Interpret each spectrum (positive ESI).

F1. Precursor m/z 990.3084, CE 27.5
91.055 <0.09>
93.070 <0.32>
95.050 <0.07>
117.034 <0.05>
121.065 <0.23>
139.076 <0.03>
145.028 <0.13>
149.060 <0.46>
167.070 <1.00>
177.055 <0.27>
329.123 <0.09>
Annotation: Small ions: 121.065 C8H9O+, 95.050 C6H7O+, 93.070 C7H9+, 91.055 C7H7+. Formula: undetermined. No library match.

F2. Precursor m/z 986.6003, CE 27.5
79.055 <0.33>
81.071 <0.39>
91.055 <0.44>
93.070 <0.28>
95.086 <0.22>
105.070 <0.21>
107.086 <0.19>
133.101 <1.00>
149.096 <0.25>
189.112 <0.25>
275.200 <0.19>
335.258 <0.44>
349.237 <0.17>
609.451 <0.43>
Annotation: Small ions: 149.096 C10H13O+, 133.101 C10H13+, 107.086 C8H11+, 105.070 C8H9+, 95.086 C7H11+, 93.070 C7H9+, 91.055 C7H7+, 81.071 C6H9+, 79.055 C6H7+. Commonly read as 91.055 (benzyl or tropylium), though other structures fit. Formula: undetermined. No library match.

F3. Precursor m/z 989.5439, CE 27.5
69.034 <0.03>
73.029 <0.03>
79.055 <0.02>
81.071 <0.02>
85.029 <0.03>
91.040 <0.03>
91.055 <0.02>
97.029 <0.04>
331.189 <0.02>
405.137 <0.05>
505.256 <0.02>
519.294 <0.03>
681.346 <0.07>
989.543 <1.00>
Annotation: Tentative composition C51H82NaO17+. (p = 0.62).
Peak formulas, by exact mass: 989.543 = precursor | 681.346 = C33H54NaO13+ | 505.256 = C29H38NaO6+ | 405.137 = C15H26NaO11+ | 331.189 = C18H28NaO4+ | 97.029 = C5H5O2+ | 91.055 = C7H7+ | 91.040 = C3H7O3+ | 85.029 = C4H5O2+ | 81.071 = C6H9+ | 79.055 = C6H7+ | 73.029 = C3H5O2+ | 69.034 = C4H5O+

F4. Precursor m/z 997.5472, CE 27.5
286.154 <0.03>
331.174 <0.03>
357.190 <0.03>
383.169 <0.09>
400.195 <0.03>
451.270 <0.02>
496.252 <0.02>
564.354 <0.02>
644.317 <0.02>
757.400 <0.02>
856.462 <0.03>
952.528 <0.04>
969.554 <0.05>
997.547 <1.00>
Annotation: Mass differences fit CO to 969.554, CH3NO to 952.528. Formula: undetermined. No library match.

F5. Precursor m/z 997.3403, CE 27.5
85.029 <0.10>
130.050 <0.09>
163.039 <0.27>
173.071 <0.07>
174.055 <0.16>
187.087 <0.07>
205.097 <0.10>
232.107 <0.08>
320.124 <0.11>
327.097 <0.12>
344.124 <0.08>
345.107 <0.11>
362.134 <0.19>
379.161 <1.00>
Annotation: Small ions: 130.050 C5H8NO3+, 85.029 C4H5O2+. Formula: undetermined. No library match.

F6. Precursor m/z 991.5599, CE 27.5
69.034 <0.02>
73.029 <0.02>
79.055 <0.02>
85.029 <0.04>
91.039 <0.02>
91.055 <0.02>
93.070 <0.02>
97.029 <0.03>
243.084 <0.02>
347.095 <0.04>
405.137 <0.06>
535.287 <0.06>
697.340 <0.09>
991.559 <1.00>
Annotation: Tentative composition C51H84NaO17+. (p = 0.56).
Peak formulas, by exact mass: 991.559 = precursor | 697.340 = C33H54NaO14+ | 405.137 = C15H26NaO11+ | 347.095 = C12H20NaO10+ | 243.084 = C9H16NaO6+ | 97.029 = C5H5O2+ | 93.070 = C7H9+ | 91.055 = C7H7+ | 91.039 = C3H7O3+ | 85.029 = C4H5O2+ | 79.055 = C6H7+ | 73.029 = C3H5O2+ | 69.034 = C4H5O+

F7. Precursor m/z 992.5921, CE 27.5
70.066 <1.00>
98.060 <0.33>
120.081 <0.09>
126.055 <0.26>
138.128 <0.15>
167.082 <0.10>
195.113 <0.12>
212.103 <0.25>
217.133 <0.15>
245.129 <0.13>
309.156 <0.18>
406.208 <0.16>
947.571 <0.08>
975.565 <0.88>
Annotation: Mass differences fit NH3 to 975.565. Small ions: 167.082 C8H11N2O2+, 138.128 C9H16N+, 126.055 C6H8NO2+, 120.081 C8H10N+, 98.060 C5H8NO+. Formula: undetermined. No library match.

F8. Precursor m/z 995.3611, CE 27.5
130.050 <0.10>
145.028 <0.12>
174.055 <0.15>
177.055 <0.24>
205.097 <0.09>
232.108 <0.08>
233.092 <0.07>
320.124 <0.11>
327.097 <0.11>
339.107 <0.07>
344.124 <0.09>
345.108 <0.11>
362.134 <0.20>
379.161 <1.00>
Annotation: Small ions: 130.050 C5H8NO3+. Formula: undetermined. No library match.

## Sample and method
Source given for the study: Leonurus japonicus
MS platform: Q Exactive
Project: Reference metabolome of Leonurus japonicus, several tissues, redundant spectra removed
